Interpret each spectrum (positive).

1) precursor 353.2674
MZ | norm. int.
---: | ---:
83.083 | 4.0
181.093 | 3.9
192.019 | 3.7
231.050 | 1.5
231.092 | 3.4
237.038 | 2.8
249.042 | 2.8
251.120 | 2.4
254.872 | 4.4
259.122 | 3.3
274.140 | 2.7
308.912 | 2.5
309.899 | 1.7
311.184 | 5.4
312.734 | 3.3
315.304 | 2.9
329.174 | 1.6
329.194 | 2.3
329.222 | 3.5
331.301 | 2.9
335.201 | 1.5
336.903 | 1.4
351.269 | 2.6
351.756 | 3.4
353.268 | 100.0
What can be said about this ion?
Composition C19H38NaO4+; not identified further. This ion alone may not settle the call. Observed at 7.1 min.

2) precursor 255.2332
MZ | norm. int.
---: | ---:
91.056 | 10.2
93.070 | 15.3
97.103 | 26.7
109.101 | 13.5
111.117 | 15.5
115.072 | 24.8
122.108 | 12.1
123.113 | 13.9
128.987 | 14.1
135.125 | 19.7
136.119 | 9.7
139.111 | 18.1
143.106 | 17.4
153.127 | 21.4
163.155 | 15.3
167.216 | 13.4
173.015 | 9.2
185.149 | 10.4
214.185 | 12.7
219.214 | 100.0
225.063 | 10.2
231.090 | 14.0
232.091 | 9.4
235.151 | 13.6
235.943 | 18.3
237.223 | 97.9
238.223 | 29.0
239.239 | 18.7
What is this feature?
Likely formula C16H30O2 ([M+H]+, ion C16H31O2+). Observed at 7.2 min.

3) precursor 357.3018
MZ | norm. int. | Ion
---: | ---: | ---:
85.104 | 11.2 | 
107.086 | 10.2 | C8H11+
109.100 | 20.1 | C8H13+
118.086 | 9.3 | 
121.084 | 8.1 | 
152.956 | 7.9 | 
153.126 | 8.7 | 
175.148 | 11.4 | C13H19+
179.180 | 12.6 | C13H23+
185.156 | 13.6 | C11H21O2+
205.107 | 8.9 | 
219.101 | 10.3 | 
223.281 | 7.5 | 
247.242 | 31.5 | C18H31+
265.254 | 92.6 | C18H33O+
266.257 | 25.9 | 
267.256 | 7.9 | 
308.713 | 9.0 | 
309.908 | 7.6 | 
319.193 | 9.2 | 
320.864 | 8.4 | 
321.208 | 9.4 | 
321.233 | 7.6 | 
338.873 | 10.1 | 
339.232 | 11.8 | 
339.289 | 100.0 | C21H39O3+
355.261 | 20.0 | 
355.303 | 7.6 | 
What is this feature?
Likely formula C21H40O4 ([M+H]+, ion C21H41O4+). Observed at 7.4 min.

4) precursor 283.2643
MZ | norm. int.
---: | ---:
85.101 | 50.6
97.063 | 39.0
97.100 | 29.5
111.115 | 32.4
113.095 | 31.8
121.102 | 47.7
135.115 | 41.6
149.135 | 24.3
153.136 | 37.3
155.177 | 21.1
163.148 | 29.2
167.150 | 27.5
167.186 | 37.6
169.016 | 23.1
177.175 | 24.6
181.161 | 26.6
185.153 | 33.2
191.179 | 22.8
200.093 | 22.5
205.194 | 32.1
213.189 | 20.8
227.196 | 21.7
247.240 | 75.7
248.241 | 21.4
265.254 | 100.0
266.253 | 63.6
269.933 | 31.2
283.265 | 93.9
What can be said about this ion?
Mass differences fit H2O to 265.254. Formula: undetermined. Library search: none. Observed at 7.7 min.

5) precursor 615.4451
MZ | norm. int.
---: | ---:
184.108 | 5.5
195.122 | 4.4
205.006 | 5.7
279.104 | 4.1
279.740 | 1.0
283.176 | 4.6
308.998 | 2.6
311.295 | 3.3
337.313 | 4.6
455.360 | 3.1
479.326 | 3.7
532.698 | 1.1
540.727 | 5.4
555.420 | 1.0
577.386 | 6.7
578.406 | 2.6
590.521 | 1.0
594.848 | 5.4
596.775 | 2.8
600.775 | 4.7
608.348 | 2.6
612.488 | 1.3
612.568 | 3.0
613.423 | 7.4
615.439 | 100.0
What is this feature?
Tentative composition C32H64NaO9+. This ion alone may not settle the call. Observed at 8.0 min.

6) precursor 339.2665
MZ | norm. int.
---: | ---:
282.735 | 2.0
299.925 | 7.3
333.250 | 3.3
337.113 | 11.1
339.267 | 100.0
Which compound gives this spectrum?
Tentative composition C22H36NaO+. This ion alone may not settle the call. Observed at 8.2 min.

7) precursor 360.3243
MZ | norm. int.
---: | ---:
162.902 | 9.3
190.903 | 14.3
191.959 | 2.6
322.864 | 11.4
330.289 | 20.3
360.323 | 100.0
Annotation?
Tentative composition C22H43NNaO+. This ion alone may not settle the call. Observed at 8.4 min.

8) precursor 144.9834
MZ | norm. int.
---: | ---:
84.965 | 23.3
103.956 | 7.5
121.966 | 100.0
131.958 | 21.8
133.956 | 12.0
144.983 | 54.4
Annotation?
Tentative composition C5H2N2NaS+. A better scan would help confirm this. Some main peaks are unassigned, so the spectrum may be mixed. Observed at 8.5 min.

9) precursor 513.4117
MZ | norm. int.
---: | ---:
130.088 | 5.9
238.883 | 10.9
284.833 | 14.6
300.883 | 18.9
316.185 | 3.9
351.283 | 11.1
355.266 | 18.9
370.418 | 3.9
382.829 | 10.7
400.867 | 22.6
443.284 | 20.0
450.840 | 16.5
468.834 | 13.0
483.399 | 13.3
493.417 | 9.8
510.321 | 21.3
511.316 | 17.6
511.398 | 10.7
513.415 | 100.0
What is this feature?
Composition C28H58NaO6+; not identified further. This ion alone may not settle the call. Some main peaks are unassigned, so the spectrum may be mixed. Observed at 8.6 min.

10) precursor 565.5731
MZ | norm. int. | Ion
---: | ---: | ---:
159.136 | 12.6 | C9H19O2+
163.084 | 6.4 | 
219.209 | 8.3 | 
282.280 | 41.5 | C18H36NO+
283.277 | 17.9 | C17H35N2O+
286.256 | 7.9 | C20H32N+
299.304 | 6.1 | C18H39N2O+
300.312 | 7.2 | 
302.830 | 5.9 | 
309.328 | 8.6 | C20H41N2+
310.308 | 58.4 | C20H40NO+
310.364 | 6.7 | 
322.866 | 9.2 | 
338.341 | 9.3 | C22H44NO+
345.842 | 9.3 | 
364.850 | 6.3 | 
394.998 | 8.3 | 
402.286 | 8.2 | 
452.879 | 6.4 | 
498.823 | 7.6 | 
499.783 | 6.1 | 
516.800 | 6.2 | 
520.937 | 7.4 | 
529.444 | 12.9 | 
562.250 | 13.4 | 
563.371 | 8.2 | 
563.483 | 6.7 | 
565.565 | 100.0 | precursor
What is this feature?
[M+H]+ of C36H72N2O2; a weak lead is N-[2-(hexadecanoylamino)ethyl]octadecanamide, CCCCCCCCCCCCCCCCCC(=O)NCCNC(=O)CCCCCCCCCCCCCCC or something close to it. A better scan would help confirm this. Observed at 8.6 min.
Structure candidates for C36H72N2O2 [M+H]+, most likely first: N-[2-(hexadecanoylamino)ethyl]octadecanamide, CCCCCCCCCCCCCCCCCC(=O)NCCNC(=O)CCCCCCCCCCCCCCC: 0.59; not listed: 0.41

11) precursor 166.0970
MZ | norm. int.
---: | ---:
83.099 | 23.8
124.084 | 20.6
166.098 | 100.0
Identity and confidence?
Composition C8H12N3O+; not identified further. A better scan would help confirm this. Observed at 8.8 min.

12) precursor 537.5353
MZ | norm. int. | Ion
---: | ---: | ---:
196.130 | 4.6 | 
221.898 | 1.4 | 
222.151 | 5.5 | 
222.812 | 2.0 | 
250.250 | 6.8 | 
262.871 | 3.6 | 
281.296 | 33.9 | C18H37N2+
282.281 | 99.1 | C18H36NO+
283.279 | 30.2 | 
299.269 | 5.8 | C17H35N2O2+
299.305 | 25.3 | C18H39N2O+
300.307 | 5.5 | 
308.909 | 6.5 | 
322.884 | 2.5 | 
369.080 | 5.6 | 
371.157 | 4.4 | 
378.814 | 8.7 | 
420.786 | 2.9 | 
494.758 | 7.4 | 
519.519 | 4.2 | 
525.344 | 6.3 | 
535.409 | 6.1 | 
535.439 | 3.9 | 
537.532 | 100.0 | precursor
Annotation?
[M+H]+ of C34H68N2O2; a weak lead is N-[2-(hexadecanoylamino)ethyl]hexadecanamide, CCCCCCCCCCCCCCCC(=O)NCCNC(=O)CCCCCCCCCCCCCCC or something close to it. Class: Fatty Acyls. A better scan would help confirm this. Observed at 8.9 min.
Structure candidates for C34H68N2O2 [M+H]+, most likely first: N-[2-(hexadecanoylamino)ethyl]hexadecanamide, CCCCCCCCCCCCCCCC(=O)NCCNC(=O)CCCCCCCCCCCCCCC: 0.59; not listed: 0.41

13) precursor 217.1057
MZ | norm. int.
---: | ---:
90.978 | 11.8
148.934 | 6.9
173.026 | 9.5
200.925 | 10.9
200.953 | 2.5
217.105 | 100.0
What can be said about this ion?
Reads as inorganic or metal-containing ion. A better scan would help confirm this. Observed at 9.0 min.

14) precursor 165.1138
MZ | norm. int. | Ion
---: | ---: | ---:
106.065 | 38.3 | C7H8N+
106.908 | 47.0 | 
107.061 | 37.3 | C6H7N2+
124.086 | 57.6 | C6H10N3+
136.868 | 8.3 | 
148.089 | 45.2 | C8H10N3+
149.089 | 27.7 | 
165.115 | 100.0 | precursor
What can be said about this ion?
Tentative composition C8H13N4+. Observed at 9.0 min.

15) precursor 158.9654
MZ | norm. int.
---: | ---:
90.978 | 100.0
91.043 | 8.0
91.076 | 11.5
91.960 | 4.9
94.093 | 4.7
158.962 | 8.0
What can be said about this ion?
Likely salt cluster ion: C2H2O4Na3+. A better scan would help confirm this. Observed at 9.1 min.

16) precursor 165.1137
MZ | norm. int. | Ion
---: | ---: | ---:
124.086 | 16.7 | C6H10N3+
148.094 | 13.3 | 
165.114 | 100.0 | precursor
What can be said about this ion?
Composition C8H13N4+; not identified further. A better scan would help confirm this. Observed at 9.2 min.

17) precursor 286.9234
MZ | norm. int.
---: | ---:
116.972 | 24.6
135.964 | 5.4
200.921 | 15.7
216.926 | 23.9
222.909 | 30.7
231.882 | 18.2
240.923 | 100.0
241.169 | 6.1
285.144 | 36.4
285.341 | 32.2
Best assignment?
Reads as inorganic or metal-containing ion. A better scan would help confirm this. Observed at 9.2 min.

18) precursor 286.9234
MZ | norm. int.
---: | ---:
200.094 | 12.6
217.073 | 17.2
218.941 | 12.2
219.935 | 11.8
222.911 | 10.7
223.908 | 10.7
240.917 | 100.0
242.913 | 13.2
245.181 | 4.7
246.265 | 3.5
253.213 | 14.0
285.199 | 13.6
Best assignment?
Reads as inorganic or metal-containing ion. A better scan would help confirm this. Observed at 9.2 min.

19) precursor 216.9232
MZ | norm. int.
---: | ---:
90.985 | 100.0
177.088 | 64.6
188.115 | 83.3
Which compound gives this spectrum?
Likely salt cluster ion: C2H2O4ClNa4+. A better scan would help confirm this. Observed at 9.3 min.

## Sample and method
Species: Homo sapiens
Mass spectrometer: maXis
Study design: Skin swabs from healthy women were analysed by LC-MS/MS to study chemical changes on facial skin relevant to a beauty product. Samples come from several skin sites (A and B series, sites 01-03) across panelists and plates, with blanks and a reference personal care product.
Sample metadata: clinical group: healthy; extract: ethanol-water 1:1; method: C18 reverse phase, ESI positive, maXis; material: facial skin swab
Study: Shiseido skin samples
